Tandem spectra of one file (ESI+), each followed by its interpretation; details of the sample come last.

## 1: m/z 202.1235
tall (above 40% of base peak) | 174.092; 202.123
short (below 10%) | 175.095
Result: Tentatively 6-ethoxy-2,4-dimethylquinoline, CCOc1ccc2nc(C)cc(C)c2c1 (C13H15NO, [M+H]+). Estimated probability 0.66. tR 7.0 min.
Structure candidates for C13H15NO [M+H]+, most likely first: 0.66 6-ethoxy-2,4-dimethylquinoline, CCOc1ccc2nc(C)cc(C)c2c1 | 0.34 not listed
Fragment ions: 202.123 C13H16NO+ (precursor) | 174.092 C11H12NO+ loss of C2H4

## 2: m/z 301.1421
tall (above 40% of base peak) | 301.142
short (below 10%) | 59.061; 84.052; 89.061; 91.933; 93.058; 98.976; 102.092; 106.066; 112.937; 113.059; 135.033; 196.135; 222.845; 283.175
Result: Fragments with one fitting formula: 106.066 C7H8N+, 89.061 C4H9O2+, 59.061 C2H7N2+. Often a marker: 89.061 (polyethylene glycol unit); isomers are possible. No formula scored well. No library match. tR 7.0 min.

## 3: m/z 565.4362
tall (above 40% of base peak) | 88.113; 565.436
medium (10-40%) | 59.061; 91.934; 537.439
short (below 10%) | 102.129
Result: Fragments with one fitting formula: 102.129 C6H16N+, 88.113 C5H14N+, 59.061 C2H7N2+. No formula scored well. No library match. tR 7.0 min.

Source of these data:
Sample origin: Homo sapiens
Instrument: Q-Exactive
Study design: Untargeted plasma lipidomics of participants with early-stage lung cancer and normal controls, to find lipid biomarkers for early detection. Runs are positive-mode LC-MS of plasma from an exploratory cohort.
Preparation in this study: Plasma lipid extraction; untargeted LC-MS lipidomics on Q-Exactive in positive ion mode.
Material: plasma
Method: positive mode LC-MS, Q-Exactive
Clinical group: normal control
Study: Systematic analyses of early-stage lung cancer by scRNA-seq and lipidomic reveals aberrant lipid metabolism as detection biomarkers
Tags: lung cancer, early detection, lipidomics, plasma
